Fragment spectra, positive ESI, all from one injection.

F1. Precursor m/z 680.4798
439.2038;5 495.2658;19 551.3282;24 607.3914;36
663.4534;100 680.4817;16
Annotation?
Mass differences fit NH3 to 663.4534. Likely Tris(2,4-di-tert-butylphenyl)phosphate, CC(C)(C)c1ccc(OP(=O)(Oc2ccc(C(C)(C)C)cc2C(C)(C)C)Oc2ccc(C(C)(C)C)cc2C(C)(C)C)c(C(C)(C)C)c1 (C42H63O4P, [M+NH4]+). Likely class: Organic phosphoric acids and derivatives. Observed at 7.7 min.
Structure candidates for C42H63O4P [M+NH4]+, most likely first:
  0.73 Tris(2,4-di-tert-butylphenyl)phosphate, CC(C)(C)c1ccc(OP(=O)(Oc2ccc(C(C)(C)C)cc2C(C)(C)C)Oc2ccc(C(C)(C)C)cc2C(C)(C)C)c(C(C)(C)C)c1
  0.04 tris(3,5-ditert-butylphenyl) phosphate, CC(C)(C)c1cc(OP(=O)(Oc2cc(C(C)(C)C)cc(C(C)(C)C)c2)Oc2cc(C(C)(C)C)cc(C(C)(C)C)c2)cc(C(C)(C)C)c1
  0.23 not listed

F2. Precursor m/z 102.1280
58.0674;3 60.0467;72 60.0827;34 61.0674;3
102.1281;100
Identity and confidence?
Best ion formula, uncertain: C6H16N+. Observed at 7.8 min.

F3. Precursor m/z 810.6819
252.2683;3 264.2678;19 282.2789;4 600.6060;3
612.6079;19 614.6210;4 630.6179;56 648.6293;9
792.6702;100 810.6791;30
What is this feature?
Mass differences fit H2O to 792.6702, C6H12O6 to 630.6179. A weak lead: HexCer 42:2;O2, C48H91NO8, [M+H]+. Observed at 7.9 min.

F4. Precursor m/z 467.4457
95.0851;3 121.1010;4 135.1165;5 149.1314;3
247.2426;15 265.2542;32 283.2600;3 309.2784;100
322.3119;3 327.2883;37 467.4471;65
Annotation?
Best ion formula, uncertain: C30H59O3+. Likely class: Fatty Acyls. Observed at 7.9 min.

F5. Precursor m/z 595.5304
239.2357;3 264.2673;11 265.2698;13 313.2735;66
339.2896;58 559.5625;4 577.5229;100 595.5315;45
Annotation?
Best ion formula, uncertain: C37H71O5+. A better scan would help confirm this. Observed at 7.9 min.

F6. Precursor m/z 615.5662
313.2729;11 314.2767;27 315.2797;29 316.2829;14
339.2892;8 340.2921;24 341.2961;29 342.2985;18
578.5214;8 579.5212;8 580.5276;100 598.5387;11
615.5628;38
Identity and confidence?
Mass differences fit NH3 to 598.5387, H2O + NH3 to 580.5276. Best ion formula, uncertain: C36H75N2O5+. Another ion of the same compound would help confirm this. Observed at 8.0 min.

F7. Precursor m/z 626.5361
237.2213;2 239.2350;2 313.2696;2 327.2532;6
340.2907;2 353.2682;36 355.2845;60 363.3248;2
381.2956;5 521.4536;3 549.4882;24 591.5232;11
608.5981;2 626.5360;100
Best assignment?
Likely formula C37H68O6 ([M+NH4]+, ion C37H72NO6+). Observed at 8.0 min.

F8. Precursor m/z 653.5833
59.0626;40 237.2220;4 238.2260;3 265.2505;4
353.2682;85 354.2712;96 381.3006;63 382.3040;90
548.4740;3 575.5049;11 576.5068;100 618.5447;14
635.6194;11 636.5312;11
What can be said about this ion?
Best ion formula, uncertain: C42H78NaO3+. Another ion of the same compound would help confirm this. Some main peaks are unassigned, so the spectrum may be mixed. Observed at 8.0 min.

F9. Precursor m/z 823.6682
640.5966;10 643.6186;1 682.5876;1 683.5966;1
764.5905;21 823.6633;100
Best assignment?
Probably SM 41:1;O2, C46H93N2O6P, as [M+Na]+. Observed at 8.0 min.

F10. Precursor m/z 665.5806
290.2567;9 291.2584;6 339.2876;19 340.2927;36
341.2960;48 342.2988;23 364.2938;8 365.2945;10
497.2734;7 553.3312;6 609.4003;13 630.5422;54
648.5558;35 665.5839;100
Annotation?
Mass differences fit NH3 to 648.5558, H2O + NH3 to 630.5422. Best ion formula, uncertain: C40H77N2O5+. Another ion of the same compound would help confirm this. Observed at 8.0 min.

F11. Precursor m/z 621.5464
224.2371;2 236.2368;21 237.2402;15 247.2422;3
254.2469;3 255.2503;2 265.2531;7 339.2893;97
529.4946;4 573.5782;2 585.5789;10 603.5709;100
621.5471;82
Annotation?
The ion is C39H73O5+. Observed at 8.0 min.

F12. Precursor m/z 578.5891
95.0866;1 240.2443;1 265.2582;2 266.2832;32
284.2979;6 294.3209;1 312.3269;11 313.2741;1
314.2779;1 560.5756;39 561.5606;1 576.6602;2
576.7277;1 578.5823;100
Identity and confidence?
Formula candidates: C38H76NO2+, score 0.93. Observed at 8.1 min.

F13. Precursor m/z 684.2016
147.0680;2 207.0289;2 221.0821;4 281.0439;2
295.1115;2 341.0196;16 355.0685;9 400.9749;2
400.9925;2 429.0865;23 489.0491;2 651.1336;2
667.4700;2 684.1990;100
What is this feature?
Likely siloxane background ion. Observed at 8.1 min.

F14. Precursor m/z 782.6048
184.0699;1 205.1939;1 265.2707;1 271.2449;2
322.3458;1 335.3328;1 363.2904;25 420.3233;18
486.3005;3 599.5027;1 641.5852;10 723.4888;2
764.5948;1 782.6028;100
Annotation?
Mass differences fit C2H8NO4P to 641.5852. A weak lead: PE O-40:4, C45H84NO7P, [M+H]+. Observed at 8.1 min.

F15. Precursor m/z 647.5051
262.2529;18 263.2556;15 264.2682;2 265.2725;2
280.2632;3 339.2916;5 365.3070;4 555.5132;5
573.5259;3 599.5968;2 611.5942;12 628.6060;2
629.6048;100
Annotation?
Best ion formula, uncertain: C38H72KO5+. Another ion of the same compound would help confirm this. Some main peaks are unassigned, so the spectrum may be mixed. Observed at 8.2 min.

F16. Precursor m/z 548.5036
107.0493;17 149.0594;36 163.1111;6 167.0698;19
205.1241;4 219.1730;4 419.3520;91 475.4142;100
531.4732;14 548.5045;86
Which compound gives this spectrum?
[M+NH4]+ of C35H62O3; probably Irganox 1076, CCCCCCCCCCCCCCCCCCOC(=O)CCc1cc(C(C)(C)C)c(O)c(C(C)(C)C)c1 or a near isomer. Likely class: Fatty Acyls. Observed at 8.2 min.
Structure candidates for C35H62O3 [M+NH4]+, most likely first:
  0.77 Irganox 1076, CCCCCCCCCCCCCCCCCCOC(=O)CCc1cc(C(C)(C)C)c(O)c(C(C)(C)C)c1
  0.03 octadecyl 3-(2,3-ditert-butyl-4-hydroxyphenyl)propanoate, CCCCCCCCCCCCCCCCCCOC(=O)CCc1ccc(O)c(C(C)(C)C)c1C(C)(C)C
  0.20 not listed

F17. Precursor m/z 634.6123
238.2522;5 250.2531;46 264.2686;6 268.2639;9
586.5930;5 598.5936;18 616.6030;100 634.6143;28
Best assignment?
Mass differences fit H2O to 616.6030, 2 H2O to 598.5936. Likely formula C41H79NO3 ([M+H]+, ion C41H80NO3+). Likely class: Sphingolipids. Observed at 8.2 min.

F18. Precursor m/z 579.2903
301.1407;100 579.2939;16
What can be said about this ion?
Best ion formula, uncertain: C32H44NaO8+. A better scan would help confirm this. Observed at 8.3 min.

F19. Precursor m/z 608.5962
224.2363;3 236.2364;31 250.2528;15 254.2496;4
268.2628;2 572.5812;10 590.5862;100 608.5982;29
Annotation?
Mass differences fit H2O to 590.5862. A weak lead: Cer 39:1;O2, C39H77NO3, [M+H]+. Observed at 8.3 min.

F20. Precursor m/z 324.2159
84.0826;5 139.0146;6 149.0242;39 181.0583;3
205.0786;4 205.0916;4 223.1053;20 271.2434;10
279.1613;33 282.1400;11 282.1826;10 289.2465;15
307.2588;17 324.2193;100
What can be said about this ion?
Best ion formula, uncertain: C18H30NO4+. This spectrum alone may not be enough to confirm it. Observed at 8.4 min.

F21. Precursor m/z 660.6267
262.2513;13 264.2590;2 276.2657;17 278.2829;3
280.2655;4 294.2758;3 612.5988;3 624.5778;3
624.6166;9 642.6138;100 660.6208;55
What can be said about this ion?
Mass differences fit H2O to 642.6138. Formula candidates: C41H83NNaO3+, score 0.10. Observed at 8.4 min.

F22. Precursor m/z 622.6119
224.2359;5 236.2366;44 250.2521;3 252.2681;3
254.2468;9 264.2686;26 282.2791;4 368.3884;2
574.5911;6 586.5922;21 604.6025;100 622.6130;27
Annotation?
Mass differences fit H2O to 604.6025, 2 H2O to 586.5922. A weak lead: Cer 40:1;O2, C40H79NO3, [M+H]+. Observed at 8.5 min.

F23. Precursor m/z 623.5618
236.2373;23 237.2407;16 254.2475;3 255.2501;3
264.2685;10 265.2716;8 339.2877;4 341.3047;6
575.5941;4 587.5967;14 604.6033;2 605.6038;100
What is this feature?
The ion is C39H75O5+. Some main peaks are unassigned, so the spectrum may be mixed. Observed at 8.5 min.

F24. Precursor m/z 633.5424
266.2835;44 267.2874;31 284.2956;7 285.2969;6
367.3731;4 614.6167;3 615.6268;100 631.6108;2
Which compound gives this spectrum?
The ion is C38H74NaO5+. Another ion of the same compound would help confirm this. Observed at 8.6 min.

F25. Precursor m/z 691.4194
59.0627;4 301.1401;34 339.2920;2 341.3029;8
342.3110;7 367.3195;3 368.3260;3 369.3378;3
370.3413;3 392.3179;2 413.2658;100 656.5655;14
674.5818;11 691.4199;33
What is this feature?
Likely formula C40H60O8 ([M+Na]+, ion C40H60NaO8+). Observed at 8.6 min.

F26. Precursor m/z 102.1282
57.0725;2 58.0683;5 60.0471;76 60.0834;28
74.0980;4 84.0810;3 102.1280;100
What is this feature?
Best ion formula, uncertain: C6H16N+. Observed at 8.7 min.

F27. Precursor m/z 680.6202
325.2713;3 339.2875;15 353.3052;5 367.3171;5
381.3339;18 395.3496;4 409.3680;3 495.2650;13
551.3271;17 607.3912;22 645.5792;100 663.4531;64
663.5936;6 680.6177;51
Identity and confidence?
Best ion formula, uncertain: C42H82NO5+. Observed at 8.7 min.

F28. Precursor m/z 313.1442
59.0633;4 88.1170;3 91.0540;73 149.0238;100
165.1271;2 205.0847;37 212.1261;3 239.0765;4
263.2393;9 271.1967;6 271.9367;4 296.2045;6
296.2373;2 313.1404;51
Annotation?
Low-mass fragments fit 91.0540 C7H7+. Commonly read as 91.0540 (benzyl or tropylium), though other structures fit. Formula candidates: C19H21O4+, score 0.72. Top candidate: [M+H]+ of C19H20O4. Observed at 8.8 min.

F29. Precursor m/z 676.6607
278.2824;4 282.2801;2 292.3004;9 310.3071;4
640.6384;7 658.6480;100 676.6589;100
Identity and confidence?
Mass differences fit H2O to 658.6480. A weak lead: Cer 44:2;O2, C44H85NO3, [M+H]+. Observed at 8.8 min.

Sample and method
Organism or sample type: Homo sapiens
Study design: Lipidomics of HuH-7_Lok liver cell lines with stable overexpression or shRNA knockdown of NAFLD-associated genes such as PNPLA3, GCKR, PPP1R3B and TM6SF2. All cells were loaded with oleate-BSA before collection. The design compares modified lines with vector or non-targeting controls.
Sample metadata: material: HuH-7_Lok liver cell line cells; dose: 200 µM oleate for 24 h; strain: HuH-7_Lok; genotype: TM6SF2 knockdown (shRNA); medium: delipidated serum DMEM; treatment: BSA-oleate
Study: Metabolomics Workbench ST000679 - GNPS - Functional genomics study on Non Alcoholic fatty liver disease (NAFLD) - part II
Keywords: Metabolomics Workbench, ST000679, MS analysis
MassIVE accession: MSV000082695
